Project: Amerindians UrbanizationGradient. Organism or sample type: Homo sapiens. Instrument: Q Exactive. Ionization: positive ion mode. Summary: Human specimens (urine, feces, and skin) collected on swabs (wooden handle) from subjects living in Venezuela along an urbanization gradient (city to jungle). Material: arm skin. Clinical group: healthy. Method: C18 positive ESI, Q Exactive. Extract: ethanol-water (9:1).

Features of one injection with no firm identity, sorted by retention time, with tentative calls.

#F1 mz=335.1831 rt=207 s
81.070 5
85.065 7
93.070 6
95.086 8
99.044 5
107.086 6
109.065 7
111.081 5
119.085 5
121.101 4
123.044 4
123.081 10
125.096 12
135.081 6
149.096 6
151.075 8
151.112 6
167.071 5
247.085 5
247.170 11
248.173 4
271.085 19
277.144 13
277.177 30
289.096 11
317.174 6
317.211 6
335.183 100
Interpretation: Tentative composition C17H28NaO5+. Another ion of the same compound would help confirm this.
Fragment ions: 81.070 C6H9+; 85.065 C5H9O+; 93.070 C7H9+; 95.086 C7H11+; 99.044 C5H7O2+; 107.086 C8H11+; 109.065 C7H9O+; 111.081 C7H11O+; 119.085 C9H11+; 123.044 C7H7O2+; 149.096 C10H13O+; 151.075 C9H11O2+; 151.112 C10H15O+; 167.071 C9H11O3+; 247.170 C16H23O2+; 277.177 C15H26NaO3+; 317.174 C17H26NaO4+; 335.183 precursor

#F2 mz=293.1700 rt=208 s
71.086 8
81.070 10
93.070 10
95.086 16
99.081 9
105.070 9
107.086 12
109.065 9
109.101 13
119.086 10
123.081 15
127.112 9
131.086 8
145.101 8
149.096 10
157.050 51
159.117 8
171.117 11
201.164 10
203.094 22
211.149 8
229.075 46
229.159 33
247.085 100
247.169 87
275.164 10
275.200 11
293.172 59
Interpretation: Small ions: 171.117 C13H15+, 159.117 C12H15+, 149.096 C10H13O+, 145.101 C11H13+, 131.086 C10H11+, 119.086 C9H11+, 109.101 C8H13+, 107.086 C8H11+, 105.070 C8H9+, 99.081 C6H11O+, 95.086 C7H11+, 93.070 C7H9+, 81.070 C6H9+, 71.086 C5H11+. No formula scored well. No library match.

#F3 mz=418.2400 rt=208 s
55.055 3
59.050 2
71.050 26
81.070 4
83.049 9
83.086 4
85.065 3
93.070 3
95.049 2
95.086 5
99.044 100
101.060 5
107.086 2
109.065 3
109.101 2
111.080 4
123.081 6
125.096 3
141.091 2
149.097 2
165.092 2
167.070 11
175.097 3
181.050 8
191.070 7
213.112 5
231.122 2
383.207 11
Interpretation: Small ions: 83.049 C5H7O+, 71.050 C4H7O+. Formula candidates: C18H37NNaO8+, score 0.08. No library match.

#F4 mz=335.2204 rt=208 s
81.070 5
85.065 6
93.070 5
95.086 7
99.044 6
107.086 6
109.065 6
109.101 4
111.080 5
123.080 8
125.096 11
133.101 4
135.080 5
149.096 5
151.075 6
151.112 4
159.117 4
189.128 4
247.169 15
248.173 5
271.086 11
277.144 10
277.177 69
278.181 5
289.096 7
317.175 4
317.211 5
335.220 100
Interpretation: The ion is C20H31O4+. This scan alone may not settle the call.

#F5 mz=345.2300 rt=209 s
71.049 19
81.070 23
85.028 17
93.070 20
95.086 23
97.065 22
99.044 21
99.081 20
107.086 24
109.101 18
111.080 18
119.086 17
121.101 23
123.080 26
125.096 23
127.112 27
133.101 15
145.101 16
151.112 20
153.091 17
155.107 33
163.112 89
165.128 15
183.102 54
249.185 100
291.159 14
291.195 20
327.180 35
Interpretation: Small ions: 151.112 C10H15O+, 145.101 C11H13+, 127.112 C8H15O+, 119.086 C9H11+, 109.101 C8H13+, 107.086 C8H11+, 95.086 C7H11+, 93.070 C7H9+, 85.028 C4H5O2+, 81.070 C6H9+, 71.049 C4H7O+. No formula scored well. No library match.

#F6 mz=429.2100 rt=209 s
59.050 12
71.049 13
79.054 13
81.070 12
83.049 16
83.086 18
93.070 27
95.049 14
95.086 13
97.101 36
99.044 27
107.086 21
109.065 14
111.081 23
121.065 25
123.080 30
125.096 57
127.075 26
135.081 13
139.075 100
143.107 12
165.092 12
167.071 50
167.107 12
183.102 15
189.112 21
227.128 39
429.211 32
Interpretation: Ion C21H33O9+, likely [M+H]+ of C21H32O9; structure open. This scan alone may not settle the call.
Fragment ions: 59.050 C3H7O+; 71.049 C4H7O+; 79.054 C6H7+; 81.070 C6H9+; 83.049 C5H7O+; 83.086 C6H11+; 93.070 C7H9+; 95.049 C6H7O+; 95.086 C7H11+; 97.101 C7H13+; 99.044 C5H7O2+; 107.086 C8H11+; 109.065 C7H9O+; 111.081 C7H11O+; 121.065 C8H9O+; 127.075 C7H11O2+; 139.075 C8H11O2+; 143.107 C8H15O2+; 165.092 C10H13O2+; 167.071 C9H11O3+; 167.107 C10H15O2+; 183.102 C10H15O3+; 189.112 C9H17O4+; 227.128 C12H19O4+; 429.211 precursor

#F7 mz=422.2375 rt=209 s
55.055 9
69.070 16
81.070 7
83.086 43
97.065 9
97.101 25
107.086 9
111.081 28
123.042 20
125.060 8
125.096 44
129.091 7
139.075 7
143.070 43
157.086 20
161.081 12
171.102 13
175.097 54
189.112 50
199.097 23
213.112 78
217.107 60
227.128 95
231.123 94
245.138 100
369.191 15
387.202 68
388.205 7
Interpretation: Tentative composition C19H36NO9+.
Fragment ions: 55.055 C4H7+; 69.070 C5H9+; 81.070 C6H9+; 83.086 C6H11+; 97.065 C6H9O+; 97.101 C7H13+; 107.086 C8H11+; 111.081 C7H11O+; 125.060 C7H9O2+; 129.091 C7H13O2+; 139.075 C8H11O2+; 143.070 C7H11O3+; 157.086 C8H13O3+; 161.081 C7H13O4+; 171.102 C9H15O3+; 175.097 C8H15O4+; 189.112 C9H17O4+; 199.097 C10H15O4+; 213.112 C11H17O4+; 217.107 C10H17O5+; 227.128 C12H19O4+; 231.123 C11H19O5+; 245.138 C12H21O5+; 369.191 C19H29O7+; 387.202 C19H31O8+

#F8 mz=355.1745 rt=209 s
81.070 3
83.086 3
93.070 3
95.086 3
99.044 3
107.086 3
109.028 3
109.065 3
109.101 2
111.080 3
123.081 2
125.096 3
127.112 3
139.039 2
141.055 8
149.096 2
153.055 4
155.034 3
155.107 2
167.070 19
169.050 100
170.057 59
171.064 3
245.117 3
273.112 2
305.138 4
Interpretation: Tentative composition C18H27O7+. This spectrum alone may not be enough to confirm it.
Fragment ions: 141.055 C7H9O3+; 167.070 C9H11O3+; 169.050 C8H9O4+; 170.057 C8H10O4+•; 305.138 C17H21O5+

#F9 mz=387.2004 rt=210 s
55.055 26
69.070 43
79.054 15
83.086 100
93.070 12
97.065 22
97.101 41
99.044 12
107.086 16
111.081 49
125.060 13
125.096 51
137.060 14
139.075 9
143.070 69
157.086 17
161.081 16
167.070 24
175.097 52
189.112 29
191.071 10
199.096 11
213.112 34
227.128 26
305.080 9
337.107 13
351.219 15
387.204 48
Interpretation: Ion C19H31O8+, likely [M+H]+ of C19H30O8; structure open.
Fragment ions: 55.055 C4H7+; 69.070 C5H9+; 79.054 C6H7+; 83.086 C6H11+; 93.070 C7H9+; 97.065 C6H9O+; 97.101 C7H13+; 99.044 C5H7O2+; 107.086 C8H11+; 111.081 C7H11O+; 125.060 C7H9O2+; 137.060 C8H9O2+; 139.075 C8H11O2+; 143.070 C7H11O3+; 157.086 C8H13O3+; 161.081 C7H13O4+; 167.070 C9H11O3+; 175.097 C8H15O4+; 189.112 C9H17O4+; 191.071 C11H11O3+; 199.096 C10H15O4+; 213.112 C11H17O4+; 227.128 C12H19O4+; 387.204 precursor

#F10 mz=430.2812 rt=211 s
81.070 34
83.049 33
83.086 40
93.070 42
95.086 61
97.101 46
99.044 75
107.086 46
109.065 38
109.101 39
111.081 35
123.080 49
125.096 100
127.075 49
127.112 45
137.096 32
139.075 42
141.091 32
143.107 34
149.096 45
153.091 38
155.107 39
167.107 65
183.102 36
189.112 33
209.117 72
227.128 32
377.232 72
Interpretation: Ion C22H40NO7+, likely [M+NH4]+ of C22H36O7; structure open.
Fragment ions: 81.070 C6H9+; 83.049 C5H7O+; 83.086 C6H11+; 93.070 C7H9+; 95.086 C7H11+; 97.101 C7H13+; 99.044 C5H7O2+; 107.086 C8H11+; 109.065 C7H9O+; 109.101 C8H13+; 111.081 C7H11O+; 127.075 C7H11O2+; 127.112 C8H15O+; 137.096 C9H13O+; 139.075 C8H11O2+; 141.091 C8H13O2+; 143.107 C8H15O2+; 149.096 C10H13O+; 153.091 C9H13O2+; 155.107 C9H15O2+; 167.107 C10H15O2+; 183.102 C10H15O3+; 189.112 C9H17O4+; 209.117 C12H17O3+; 227.128 C12H19O4+; 377.232 C22H33O5+

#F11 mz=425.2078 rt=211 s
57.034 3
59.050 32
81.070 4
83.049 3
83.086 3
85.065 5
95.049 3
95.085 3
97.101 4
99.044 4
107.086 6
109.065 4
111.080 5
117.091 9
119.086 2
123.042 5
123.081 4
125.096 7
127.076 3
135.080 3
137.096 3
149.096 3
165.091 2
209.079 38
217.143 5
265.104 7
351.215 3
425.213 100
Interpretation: Small ions: 149.096 C10H13O+, 127.076 C7H11O2+, 119.086 C9H11+, 109.065 C7H9O+, 107.086 C8H11+, 97.101 C7H13+, 95.085 C7H11+, 95.049 C6H7O+, 85.065 C5H9O+, 83.086 C6H11+, 83.049 C5H7O+, 81.070 C6H9+, 59.050 C3H7O+, 57.034 C3H5O+. No formula scored well. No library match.

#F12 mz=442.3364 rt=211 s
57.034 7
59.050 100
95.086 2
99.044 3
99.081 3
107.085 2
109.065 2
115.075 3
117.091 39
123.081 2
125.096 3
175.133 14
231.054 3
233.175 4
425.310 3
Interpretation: Likely PPG (7), CC(O)COC(C)COC(C)COC(C)COC(C)COC(C)COC(C)CO (C21H44O8, [M+NH4]+). Class: Organooxygen compounds.
Fragment ions: 57.034 C3H5O+; 59.050 C3H7O+; 117.091 C6H13O2+; 175.133 C9H19O3+
Possible structures for C21H44O8 [M+NH4]+ (probability): PPG (7), CC(O)COC(C)COC(C)COC(C)COC(C)COC(C)COC(C)CO: 0.84; CC(O)COCC(C)OCC(C)OCC(C)OCC(C)OCC(C)OCC(C)O: 0.03; none of these: 0.13

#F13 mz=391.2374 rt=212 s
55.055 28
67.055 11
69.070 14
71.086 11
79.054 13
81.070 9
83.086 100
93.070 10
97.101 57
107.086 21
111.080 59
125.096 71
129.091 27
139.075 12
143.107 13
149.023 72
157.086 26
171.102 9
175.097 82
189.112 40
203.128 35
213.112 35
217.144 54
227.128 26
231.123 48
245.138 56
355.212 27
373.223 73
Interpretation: Small ions: 157.086 C8H13O3+, 107.086 C8H11+, 97.101 C7H13+, 93.070 C7H9+, 83.086 C6H11+, 81.070 C6H9+, 79.054 C6H7+, 71.086 C5H11+, 69.070 C5H9+, 67.055 C5H7+, 55.055 C4H7+. No formula scored well. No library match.

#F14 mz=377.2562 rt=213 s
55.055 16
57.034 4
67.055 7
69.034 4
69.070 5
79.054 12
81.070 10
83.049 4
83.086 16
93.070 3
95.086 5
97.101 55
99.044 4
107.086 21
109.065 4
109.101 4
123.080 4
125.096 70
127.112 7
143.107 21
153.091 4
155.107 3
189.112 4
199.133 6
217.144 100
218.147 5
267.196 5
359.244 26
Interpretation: Small ions: 143.107 C8H15O2+, 107.086 C8H11+, 97.101 C7H13+, 83.086 C6H11+, 81.070 C6H9+, 79.054 C6H7+, 67.055 C5H7+, 55.055 C4H7+. Formula candidates: C23H34N2NaO+, score 0.08. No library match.

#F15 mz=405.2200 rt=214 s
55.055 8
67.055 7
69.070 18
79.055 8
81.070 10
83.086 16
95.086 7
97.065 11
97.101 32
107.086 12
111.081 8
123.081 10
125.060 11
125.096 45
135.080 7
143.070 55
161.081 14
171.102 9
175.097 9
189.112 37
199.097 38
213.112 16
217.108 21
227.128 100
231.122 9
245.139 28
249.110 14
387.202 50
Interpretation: Small ions: 171.102 C9H15O3+, 143.070 C7H11O3+, 111.081 C7H11O+, 107.086 C8H11+, 97.101 C7H13+, 95.086 C7H11+, 83.086 C6H11+, 81.070 C6H9+, 79.055 C6H7+, 69.070 C5H9+, 67.055 C5H7+, 55.055 C4H7+. No formula scored well. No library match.
